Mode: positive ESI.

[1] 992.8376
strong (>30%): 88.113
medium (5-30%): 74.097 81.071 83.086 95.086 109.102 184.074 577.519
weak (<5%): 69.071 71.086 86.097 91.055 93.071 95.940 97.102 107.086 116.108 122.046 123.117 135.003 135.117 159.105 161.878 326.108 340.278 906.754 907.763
Low-mass fragments fit 109.102 C8H13+, 95.086 C7H11+, 88.113 C5H14N+, 83.086 C6H11+, 81.071 C6H9+, 74.097 C4H12N+. No confident formula. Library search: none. RT = 785 s

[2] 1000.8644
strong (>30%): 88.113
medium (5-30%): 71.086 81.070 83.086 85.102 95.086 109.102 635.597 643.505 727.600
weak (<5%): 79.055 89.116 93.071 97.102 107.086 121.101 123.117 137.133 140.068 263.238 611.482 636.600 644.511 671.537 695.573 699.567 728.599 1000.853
Low-mass fragments fit 109.102 C8H13+, 95.086 C7H11+, 88.113 C5H14N+, 85.102 C6H13+, 83.086 C6H11+, 81.070 C6H9+, 71.086 C5H11+. No confident formula. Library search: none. RT = 812 s

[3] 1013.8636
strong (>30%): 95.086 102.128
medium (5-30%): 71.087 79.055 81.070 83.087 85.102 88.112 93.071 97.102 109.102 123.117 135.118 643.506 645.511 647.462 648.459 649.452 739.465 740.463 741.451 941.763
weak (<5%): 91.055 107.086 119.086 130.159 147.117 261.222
Low-mass fragments fit 135.118 C10H15+, 123.117 C9H15+, 109.102 C8H13+, 102.128 C6H16N+, 97.102 C7H13+, 95.086 C7H11+, 93.071 C7H9+, 88.112 C5H14N+, 85.102 C6H13+, 83.087 C6H11+, 81.070 C6H9+, 79.055 C6H7+, 71.087 C5H11+. No confident formula. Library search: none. RT = 796 s

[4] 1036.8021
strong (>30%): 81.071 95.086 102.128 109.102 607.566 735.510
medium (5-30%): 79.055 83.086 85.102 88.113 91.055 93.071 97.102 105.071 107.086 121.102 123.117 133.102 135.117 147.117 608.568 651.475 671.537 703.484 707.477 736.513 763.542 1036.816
Low-mass fragments fit 147.117 C11H15+, 135.117 C10H15+, 133.102 C10H13+, 123.117 C9H15+, 121.102 C9H13+, 109.102 C8H13+, 107.086 C8H11+, 105.071 C8H9+, 102.128 C6H16N+, 97.102 C7H13+, 95.086 C7H11+, 93.071 C7H9+, 91.055 C7H7+, 88.113 C5H14N+, 85.102 C6H13+, 83.086 C6H11+, 81.071 C6H9+, 79.055 C6H7+. No confident formula. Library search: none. RT = 776 s

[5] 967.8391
strong (>30%): 81.070 [C6H9+] 88.113 [C5H14N+] 95.086 [C7H11+]
medium (5-30%): 67.055 [C5H7+] 69.071 [C5H9+] 83.086 [C6H11+] 91.055 [C7H7+] 93.070 [C7H9+] 105.070 [C8H9+] 121.101 [C9H13+] 123.118 [C9H15+] 133.101 [C10H13+] 566.233 601.521 [C39H69O4+] 637.490 667.512 669.521 [C41H69N2O5+] 742.679 744.488 817.268 817.650 858.999 904.669
weak (<5%): 86.002 135.936 167.915
Tentative composition C61H111N2O6+. Another ion of the same compound would help confirm this. RT = 790 s

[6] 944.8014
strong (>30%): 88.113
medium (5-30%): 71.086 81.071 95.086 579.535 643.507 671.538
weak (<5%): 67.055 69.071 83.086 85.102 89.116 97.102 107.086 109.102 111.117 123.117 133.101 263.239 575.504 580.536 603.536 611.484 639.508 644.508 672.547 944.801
Low-mass fragments fit 95.086 C7H11+, 88.113 C5H14N+, 81.071 C6H9+, 71.086 C5H11+. No confident formula. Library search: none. RT = 781 s

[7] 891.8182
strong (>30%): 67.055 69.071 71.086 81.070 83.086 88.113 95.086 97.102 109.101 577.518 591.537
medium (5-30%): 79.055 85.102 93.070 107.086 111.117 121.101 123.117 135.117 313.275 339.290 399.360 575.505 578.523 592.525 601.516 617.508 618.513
Composition C56H108NO6+; not identified further. Likely class: Glycerolipids. The selected precursor is its M+1 isotope peak. RT = 822 s

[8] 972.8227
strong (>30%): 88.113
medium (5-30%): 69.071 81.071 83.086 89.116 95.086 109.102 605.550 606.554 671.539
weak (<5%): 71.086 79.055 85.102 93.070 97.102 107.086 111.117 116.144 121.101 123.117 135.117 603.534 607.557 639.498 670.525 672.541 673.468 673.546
Low-mass fragments fit 109.102 C8H13+, 95.086 C7H11+, 88.113 C5H14N+, 83.086 C6H11+, 81.071 C6H9+, 69.071 C5H9+. No confident formula. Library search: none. RT = 781 s

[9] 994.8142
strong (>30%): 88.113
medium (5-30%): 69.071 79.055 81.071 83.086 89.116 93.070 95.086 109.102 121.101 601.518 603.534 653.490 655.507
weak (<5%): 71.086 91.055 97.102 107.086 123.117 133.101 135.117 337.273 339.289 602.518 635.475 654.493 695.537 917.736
Low-mass fragments fit 121.101 C9H13+, 109.102 C8H13+, 95.086 C7H11+, 93.070 C7H9+, 88.113 C5H14N+, 83.086 C6H11+, 81.071 C6H9+, 79.055 C6H7+, 69.071 C5H9+. No confident formula. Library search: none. RT = 771 s

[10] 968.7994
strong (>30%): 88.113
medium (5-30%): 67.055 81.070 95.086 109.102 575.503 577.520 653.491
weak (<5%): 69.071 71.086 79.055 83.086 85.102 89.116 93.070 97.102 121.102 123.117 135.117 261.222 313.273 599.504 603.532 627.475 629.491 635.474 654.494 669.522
Low-mass fragments fit 109.102 C8H13+, 95.086 C7H11+, 88.113 C5H14N+, 81.070 C6H9+, 67.055 C5H7+. No confident formula. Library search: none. RT = 772 s

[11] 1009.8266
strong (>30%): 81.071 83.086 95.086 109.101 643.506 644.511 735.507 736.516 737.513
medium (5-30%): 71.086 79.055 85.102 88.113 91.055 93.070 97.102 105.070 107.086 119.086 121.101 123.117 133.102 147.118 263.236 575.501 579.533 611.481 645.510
Low-mass fragments fit 147.118 C11H15+, 133.102 C10H13+, 123.117 C9H15+, 121.101 C9H13+, 119.086 C9H11+, 109.101 C8H13+, 107.086 C8H11+, 105.070 C8H9+, 97.102 C7H13+, 95.086 C7H11+, 93.070 C7H9+, 91.055 C7H7+, 88.113 C5H14N+, 85.102 C6H13+, 83.086 C6H11+, 81.071 C6H9+, 79.055 C6H7+, 71.086 C5H11+. No confident formula. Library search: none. RT = 765 s

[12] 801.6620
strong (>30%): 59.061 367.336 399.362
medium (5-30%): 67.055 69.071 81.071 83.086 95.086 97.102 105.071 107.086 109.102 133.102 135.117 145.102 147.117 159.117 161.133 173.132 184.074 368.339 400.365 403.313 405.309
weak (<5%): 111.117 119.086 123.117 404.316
Low-mass fragments fit 161.133 C12H17+, 159.117 C12H15+, 147.117 C11H15+, 145.102 C11H13+, 135.117 C10H15+, 133.102 C10H13+, 109.102 C8H13+, 107.086 C8H11+, 105.071 C8H9+, 97.102 C7H13+, 95.086 C7H11+, 83.086 C6H11+, 81.071 C6H9+, 69.071 C5H9+, 67.055 C5H7+, 59.061 C2H7N2+. No confident formula. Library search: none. RT = 781 s

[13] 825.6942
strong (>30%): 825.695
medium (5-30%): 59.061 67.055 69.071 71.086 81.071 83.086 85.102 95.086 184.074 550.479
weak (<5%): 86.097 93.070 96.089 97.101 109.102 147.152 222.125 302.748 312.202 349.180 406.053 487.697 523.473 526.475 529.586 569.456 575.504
Low-mass fragments fit 109.102 C8H13+, 97.101 C7H13+, 95.086 C7H11+, 93.070 C7H9+, 86.097 C5H12N+, 85.102 C6H13+, 83.086 C6H11+, 81.071 C6H9+, 71.086 C5H11+, 69.071 C5H9+, 67.055 C5H7+, 59.061 C2H7N2+. No confident formula. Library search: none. RT = 766 s

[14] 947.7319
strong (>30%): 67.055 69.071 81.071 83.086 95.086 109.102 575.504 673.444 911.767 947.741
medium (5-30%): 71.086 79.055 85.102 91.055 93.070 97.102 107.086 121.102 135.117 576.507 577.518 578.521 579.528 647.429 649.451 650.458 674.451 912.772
Low-mass fragments fit 135.117 C10H15+, 121.102 C9H13+, 109.102 C8H13+, 107.086 C8H11+, 97.102 C7H13+, 95.086 C7H11+, 93.070 C7H9+, 91.055 C7H7+, 85.102 C6H13+, 83.086 C6H11+, 81.071 C6H9+, 79.055 C6H7+, 71.086 C5H11+, 69.071 C5H9+, 67.055 C5H7+. No confident formula. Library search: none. RT = 765 s

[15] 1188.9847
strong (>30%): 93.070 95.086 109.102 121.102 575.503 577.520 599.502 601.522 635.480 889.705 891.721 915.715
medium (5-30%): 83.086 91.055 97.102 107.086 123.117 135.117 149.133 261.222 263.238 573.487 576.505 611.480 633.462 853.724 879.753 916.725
Low-mass fragments fit 149.133 C11H17+, 135.117 C10H15+, 123.117 C9H15+, 121.102 C9H13+, 109.102 C8H13+, 107.086 C8H11+, 97.102 C7H13+, 95.086 C7H11+, 93.070 C7H9+, 91.055 C7H7+, 83.086 C6H11+. No confident formula. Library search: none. RT = 821 s

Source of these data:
Organism: Homo sapiens
Study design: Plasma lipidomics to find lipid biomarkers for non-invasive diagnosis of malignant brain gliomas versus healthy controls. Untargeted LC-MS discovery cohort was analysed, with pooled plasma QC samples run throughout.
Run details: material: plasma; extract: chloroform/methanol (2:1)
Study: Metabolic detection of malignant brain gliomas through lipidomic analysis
Tags: Malignant brain gliomas, Lipidomics
